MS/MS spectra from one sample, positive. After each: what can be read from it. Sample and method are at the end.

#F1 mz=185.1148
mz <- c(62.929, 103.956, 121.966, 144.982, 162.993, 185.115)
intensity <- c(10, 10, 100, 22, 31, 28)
Reads as inorganic or metal-containing ion. Estimated probability 0.80. tR 5.7 min.

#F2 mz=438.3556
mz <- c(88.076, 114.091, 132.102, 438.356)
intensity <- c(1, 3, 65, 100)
label <- c(NA, "C6H12NO+", "C6H14NO2+", "C24H49NNaO4+ (precursor)")
C24H49NNaO4+; most likely C24H49NO4 as [M+Na]+. No structure assigned. Estimated probability 0.80. tR 5.9 min.
Ranked candidates for C24H49NO4 [M+Na]+: CCCCCCCCCCCCCCCCCC(=O)OCCN(CCO)CCO, p=0.46; none of these, p=0.54

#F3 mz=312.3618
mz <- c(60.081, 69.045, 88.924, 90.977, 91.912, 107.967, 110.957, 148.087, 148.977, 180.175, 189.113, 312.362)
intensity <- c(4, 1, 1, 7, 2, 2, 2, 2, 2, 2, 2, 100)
Small ions: 69.045 C3H5N2+, 60.081 C3H10N+. Formula: undetermined. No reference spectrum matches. tR 5.9 min.

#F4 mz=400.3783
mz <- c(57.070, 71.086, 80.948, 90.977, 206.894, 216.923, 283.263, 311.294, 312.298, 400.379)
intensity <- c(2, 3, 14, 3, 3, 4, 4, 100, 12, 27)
label <- c(NA, NA, NA, NA, NA, NA, NA, "C20H39O2+ (C4H11NO lost)", NA, "C24H50NO3+ (precursor)")
[M]+ of C24H50NO3; a weak lead is 2-hydroxyethyl-dimethyl-(2-octadecanoyloxyethyl)azanium, CCCCCCCCCCCCCCCCCC(=O)OCC[N+](C)(C)CCO or something close to it. Estimated probability 0.51. tR 5.9 min.
Ranked candidates for C24H50NO3 [M]+: 2-hydroxyethyl-dimethyl-(2-octadecanoyloxyethyl)azanium, CCCCCCCCCCCCCCCCCC(=O)OCC[N+](C)(C)CCO, p=0.42; none of these, p=0.58

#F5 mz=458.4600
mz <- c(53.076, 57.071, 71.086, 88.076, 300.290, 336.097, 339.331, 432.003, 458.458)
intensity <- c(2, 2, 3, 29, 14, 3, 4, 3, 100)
Small ions: 88.076 C4H10NO+, 71.086 C5H11+, 57.071 C4H9+. Formula: undetermined. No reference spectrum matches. tR 5.9 min.

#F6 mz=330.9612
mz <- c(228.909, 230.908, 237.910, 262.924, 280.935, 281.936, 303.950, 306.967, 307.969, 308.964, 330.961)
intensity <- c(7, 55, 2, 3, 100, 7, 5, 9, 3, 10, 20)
Reads as inorganic or metal-containing ion. Estimated probability 0.65. tR 5.8 min.

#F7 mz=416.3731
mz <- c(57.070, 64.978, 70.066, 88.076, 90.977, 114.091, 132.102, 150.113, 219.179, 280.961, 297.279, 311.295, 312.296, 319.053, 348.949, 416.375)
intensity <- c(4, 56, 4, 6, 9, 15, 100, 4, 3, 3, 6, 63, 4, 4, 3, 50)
label <- c(NA, NA, NA, "C4H10NO+", NA, "C6H12NO+", "C6H14NO2+", "C6H16NO3+", NA, NA, "C19H37O2+", "C20H39O2+", NA, NA, NA, "C24H50NO4+ (precursor)")
[M+H]+ of C24H49NO4; a weak lead is CCCCCCCCCCCCCCCCCC(=O)OCCN(CCO)CCO or something close to it. Estimated probability 0.60. tR 5.9 min.
Ranked candidates for C24H49NO4 [M+H]+: CCCCCCCCCCCCCCCCCC(=O)OCCN(CCO)CCO, p=0.60; none of these, p=0.40

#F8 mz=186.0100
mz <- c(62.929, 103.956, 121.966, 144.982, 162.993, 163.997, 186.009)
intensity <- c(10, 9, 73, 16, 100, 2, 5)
Reads as inorganic or metal-containing ion. Estimated probability 0.80. tR 5.8 min.

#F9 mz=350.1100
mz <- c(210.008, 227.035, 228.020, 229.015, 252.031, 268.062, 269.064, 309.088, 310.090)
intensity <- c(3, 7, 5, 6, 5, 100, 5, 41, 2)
Formula: undetermined. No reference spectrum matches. tR 5.9 min.

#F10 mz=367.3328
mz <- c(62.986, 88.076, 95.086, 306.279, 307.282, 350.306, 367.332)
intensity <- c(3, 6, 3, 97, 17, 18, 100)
label <- c(NA, "C4H10NO+", NA, "C20H36NO+ (C2H7NO lost)", NA, "C22H40NO2+ (NH3 lost)", "C22H43N2O2+ (precursor)")
[M+H]+ of C22H42N2O2; a weak lead is N-[2-(2-hydroxyethylamino)ethyl]octadeca-9,12-dienamide, CCCCCC=CCC=CCCCCCCCC(=O)NCCNCCO or something close to it. Class: Carboximidic acids and derivatives. Estimated probability 0.52. tR 5.6 min.
Ranked candidates for C22H42N2O2 [M+H]+: N-[2-(2-hydroxyethylamino)ethyl]octadeca-9,12-dienamide, CCCCCC=CCC=CCCCCCCCC(=O)NCCNCCO, p=0.32; none of these, p=0.68

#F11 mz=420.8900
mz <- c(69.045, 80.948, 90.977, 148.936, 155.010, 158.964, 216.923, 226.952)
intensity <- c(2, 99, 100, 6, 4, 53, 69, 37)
Reads as inorganic or metal-containing ion. Estimated probability 0.80. tR 5.9 min.

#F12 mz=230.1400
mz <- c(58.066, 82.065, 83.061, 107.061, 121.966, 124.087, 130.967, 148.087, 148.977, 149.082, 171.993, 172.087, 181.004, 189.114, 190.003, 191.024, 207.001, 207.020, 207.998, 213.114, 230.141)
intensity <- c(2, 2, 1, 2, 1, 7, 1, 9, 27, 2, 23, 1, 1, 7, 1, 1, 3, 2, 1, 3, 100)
Ion formula C12H16N5+; adduct and structure open. A better scan would help confirm this. tR 5.9 min.

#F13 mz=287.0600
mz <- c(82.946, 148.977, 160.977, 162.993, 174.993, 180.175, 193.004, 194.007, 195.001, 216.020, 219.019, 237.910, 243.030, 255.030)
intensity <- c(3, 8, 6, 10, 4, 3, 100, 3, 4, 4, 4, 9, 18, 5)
Reads as iron adduct ion (FeC14H17NO2+). Estimated probability 0.58. tR 5.8 min.

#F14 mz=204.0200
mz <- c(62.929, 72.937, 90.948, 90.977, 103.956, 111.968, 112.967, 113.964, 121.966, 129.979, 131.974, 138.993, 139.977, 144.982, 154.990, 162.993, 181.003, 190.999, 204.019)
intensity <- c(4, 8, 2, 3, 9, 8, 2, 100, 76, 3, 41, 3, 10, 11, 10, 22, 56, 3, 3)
Reads as inorganic or metal-containing ion. Estimated probability 0.80. tR 5.9 min.

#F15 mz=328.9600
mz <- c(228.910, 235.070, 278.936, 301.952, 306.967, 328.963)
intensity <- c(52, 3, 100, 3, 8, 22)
Reads as inorganic or metal-containing ion. Estimated probability 0.80. tR 5.8 min.

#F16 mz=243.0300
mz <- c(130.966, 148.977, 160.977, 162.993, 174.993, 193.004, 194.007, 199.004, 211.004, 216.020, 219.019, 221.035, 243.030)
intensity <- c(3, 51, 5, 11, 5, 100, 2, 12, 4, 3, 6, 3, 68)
Reads as metal adduct ion. Estimated probability 0.58. tR 5.7 min.

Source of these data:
Mass spectrometer: Q Exactive
Sample: run type: blank
Project: ONR Primary - Rat - fecal
